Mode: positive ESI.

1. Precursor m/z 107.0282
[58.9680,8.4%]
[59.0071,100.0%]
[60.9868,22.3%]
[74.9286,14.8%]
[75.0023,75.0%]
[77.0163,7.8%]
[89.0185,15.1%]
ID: Mass differences fit H2O to 89.0185, CH4O to 75.0023, C2H6O to 60.9868. tR 6.9 min.

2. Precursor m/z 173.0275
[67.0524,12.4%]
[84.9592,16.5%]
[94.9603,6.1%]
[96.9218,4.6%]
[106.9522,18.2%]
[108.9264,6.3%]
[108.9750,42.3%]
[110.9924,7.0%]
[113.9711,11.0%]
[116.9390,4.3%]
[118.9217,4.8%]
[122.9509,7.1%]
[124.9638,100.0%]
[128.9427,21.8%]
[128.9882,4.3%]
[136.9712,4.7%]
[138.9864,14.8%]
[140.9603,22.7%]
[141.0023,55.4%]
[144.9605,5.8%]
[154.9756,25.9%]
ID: Reads as inorganic or metal-containing ion. tR 6.9 min.

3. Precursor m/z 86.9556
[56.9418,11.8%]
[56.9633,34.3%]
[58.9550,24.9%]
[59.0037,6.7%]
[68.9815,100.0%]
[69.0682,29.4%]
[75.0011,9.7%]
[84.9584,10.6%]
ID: Reads as inorganic or metal-containing ion. tR 7.0 min.

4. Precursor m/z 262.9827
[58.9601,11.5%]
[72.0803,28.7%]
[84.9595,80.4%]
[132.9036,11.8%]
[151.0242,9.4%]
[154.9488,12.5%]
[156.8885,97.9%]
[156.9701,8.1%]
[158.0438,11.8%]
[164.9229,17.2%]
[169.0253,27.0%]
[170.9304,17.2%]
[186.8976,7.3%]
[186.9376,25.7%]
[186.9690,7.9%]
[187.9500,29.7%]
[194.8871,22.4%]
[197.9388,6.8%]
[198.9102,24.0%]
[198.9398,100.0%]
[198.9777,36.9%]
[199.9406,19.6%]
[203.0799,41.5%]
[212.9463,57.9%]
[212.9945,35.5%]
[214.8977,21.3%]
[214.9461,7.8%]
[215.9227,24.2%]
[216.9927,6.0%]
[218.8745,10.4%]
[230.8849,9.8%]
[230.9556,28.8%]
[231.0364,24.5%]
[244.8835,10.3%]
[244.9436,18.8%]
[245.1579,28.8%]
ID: Mass differences fit CH4O to 230.9556, C2H5NO2 to 187.9500. tR 7.0 min.

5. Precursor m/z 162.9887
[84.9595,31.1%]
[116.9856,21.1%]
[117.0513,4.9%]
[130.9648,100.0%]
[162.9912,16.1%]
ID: Reads as inorganic or metal-containing ion. tR 7.0 min.

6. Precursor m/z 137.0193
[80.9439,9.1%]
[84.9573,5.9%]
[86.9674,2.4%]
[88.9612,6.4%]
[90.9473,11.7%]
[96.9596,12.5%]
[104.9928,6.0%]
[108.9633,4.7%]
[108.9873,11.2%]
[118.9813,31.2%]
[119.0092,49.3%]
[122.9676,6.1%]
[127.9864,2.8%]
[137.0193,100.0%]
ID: Reads as inorganic or metal-containing ion. This scan alone may not settle the call. tR 7.0 min.

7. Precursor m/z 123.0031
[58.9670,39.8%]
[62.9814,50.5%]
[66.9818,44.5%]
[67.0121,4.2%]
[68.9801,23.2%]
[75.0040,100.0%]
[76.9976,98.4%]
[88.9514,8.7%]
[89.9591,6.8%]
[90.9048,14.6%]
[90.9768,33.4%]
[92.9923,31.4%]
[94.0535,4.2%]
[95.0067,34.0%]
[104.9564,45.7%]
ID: Reads as inorganic or metal-containing ion. This scan alone may not settle the call. tR 7.1 min.

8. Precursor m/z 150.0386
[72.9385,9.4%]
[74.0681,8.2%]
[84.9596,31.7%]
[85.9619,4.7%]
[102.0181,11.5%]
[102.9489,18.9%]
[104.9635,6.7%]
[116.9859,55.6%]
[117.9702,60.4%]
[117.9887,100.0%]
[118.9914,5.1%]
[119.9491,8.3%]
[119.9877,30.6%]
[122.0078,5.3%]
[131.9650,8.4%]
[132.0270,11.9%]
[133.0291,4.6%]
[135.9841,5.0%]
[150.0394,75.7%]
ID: Mass differences fit H2O to 132.0270. tR 7.1 min.

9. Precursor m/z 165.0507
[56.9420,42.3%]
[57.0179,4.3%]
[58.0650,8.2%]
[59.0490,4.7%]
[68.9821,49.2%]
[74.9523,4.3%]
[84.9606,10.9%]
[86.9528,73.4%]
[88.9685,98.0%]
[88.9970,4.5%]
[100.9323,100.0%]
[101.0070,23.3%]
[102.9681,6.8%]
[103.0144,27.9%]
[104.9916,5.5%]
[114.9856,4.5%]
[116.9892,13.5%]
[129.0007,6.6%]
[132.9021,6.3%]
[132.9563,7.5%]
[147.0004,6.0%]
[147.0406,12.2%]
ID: Mass differences fit H2O to 147.0406. tR 7.2 min.

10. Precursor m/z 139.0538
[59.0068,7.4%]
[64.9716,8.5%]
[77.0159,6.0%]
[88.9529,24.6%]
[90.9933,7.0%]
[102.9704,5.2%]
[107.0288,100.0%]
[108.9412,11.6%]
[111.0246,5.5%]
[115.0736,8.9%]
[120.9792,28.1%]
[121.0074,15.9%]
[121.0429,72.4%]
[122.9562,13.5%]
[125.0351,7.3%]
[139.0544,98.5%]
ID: Mass differences fit H2O to 121.0429. Formula candidates: C3H11N2O2S+ (35% of fragment height). tR 7.2 min.

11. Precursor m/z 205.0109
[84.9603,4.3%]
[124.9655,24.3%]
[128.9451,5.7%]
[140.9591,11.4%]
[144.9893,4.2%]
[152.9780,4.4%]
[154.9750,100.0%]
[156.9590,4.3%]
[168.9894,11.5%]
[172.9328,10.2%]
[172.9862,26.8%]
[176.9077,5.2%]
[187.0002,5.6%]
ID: Reads as inorganic or metal-containing ion. tR 7.3 min.

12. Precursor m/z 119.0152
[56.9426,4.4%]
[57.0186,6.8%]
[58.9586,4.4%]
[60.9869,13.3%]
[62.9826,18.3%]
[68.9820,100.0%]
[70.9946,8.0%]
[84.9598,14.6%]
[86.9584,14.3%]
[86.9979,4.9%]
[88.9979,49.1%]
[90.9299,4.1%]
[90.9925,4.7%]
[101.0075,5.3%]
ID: Reads as inorganic or metal-containing ion. tR 7.4 min.

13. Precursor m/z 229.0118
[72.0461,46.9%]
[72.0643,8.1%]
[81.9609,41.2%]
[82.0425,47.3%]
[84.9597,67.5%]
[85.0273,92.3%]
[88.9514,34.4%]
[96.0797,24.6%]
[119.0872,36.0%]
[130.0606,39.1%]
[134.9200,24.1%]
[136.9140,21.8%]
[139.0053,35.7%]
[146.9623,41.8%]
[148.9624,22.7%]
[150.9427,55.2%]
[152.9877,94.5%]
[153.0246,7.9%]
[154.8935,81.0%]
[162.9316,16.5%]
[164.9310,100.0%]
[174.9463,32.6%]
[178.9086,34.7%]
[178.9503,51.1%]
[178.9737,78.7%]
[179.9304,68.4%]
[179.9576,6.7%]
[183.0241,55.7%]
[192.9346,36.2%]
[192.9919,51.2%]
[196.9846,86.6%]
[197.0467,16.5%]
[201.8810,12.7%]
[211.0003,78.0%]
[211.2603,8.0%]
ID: Mass differences fit H2O to 211.0003, CH4O to 196.9846, 2 H2O to 192.9919. tR 7.4 min.

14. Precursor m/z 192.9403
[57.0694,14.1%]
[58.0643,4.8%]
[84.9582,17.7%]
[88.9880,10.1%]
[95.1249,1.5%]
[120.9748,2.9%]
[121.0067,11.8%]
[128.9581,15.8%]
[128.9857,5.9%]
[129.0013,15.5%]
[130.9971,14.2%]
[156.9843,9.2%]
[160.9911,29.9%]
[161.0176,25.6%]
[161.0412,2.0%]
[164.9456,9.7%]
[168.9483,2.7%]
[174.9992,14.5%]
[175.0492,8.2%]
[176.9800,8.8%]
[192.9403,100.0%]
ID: Mass differences fit CO to 164.9456. tR 7.5 min.

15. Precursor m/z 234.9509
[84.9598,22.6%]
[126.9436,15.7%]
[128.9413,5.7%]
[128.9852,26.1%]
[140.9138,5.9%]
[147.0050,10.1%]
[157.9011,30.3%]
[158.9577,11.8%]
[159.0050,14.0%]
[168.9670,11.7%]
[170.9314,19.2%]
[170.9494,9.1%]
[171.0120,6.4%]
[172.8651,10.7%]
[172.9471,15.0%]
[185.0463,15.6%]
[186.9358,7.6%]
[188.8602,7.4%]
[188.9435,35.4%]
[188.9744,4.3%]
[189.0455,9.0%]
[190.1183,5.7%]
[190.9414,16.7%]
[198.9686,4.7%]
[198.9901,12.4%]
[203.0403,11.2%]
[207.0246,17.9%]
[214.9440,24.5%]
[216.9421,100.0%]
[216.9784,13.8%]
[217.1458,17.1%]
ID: Mass differences fit HF to 214.9440, CH2O2 to 188.9435. tR 7.5 min.

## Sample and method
Acquired on: 6545 Q-TOF LC/MS
Study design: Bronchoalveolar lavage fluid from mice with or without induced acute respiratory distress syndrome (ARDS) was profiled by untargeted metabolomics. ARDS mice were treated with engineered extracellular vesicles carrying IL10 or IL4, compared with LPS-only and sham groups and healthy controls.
Run details: run type: blank
Data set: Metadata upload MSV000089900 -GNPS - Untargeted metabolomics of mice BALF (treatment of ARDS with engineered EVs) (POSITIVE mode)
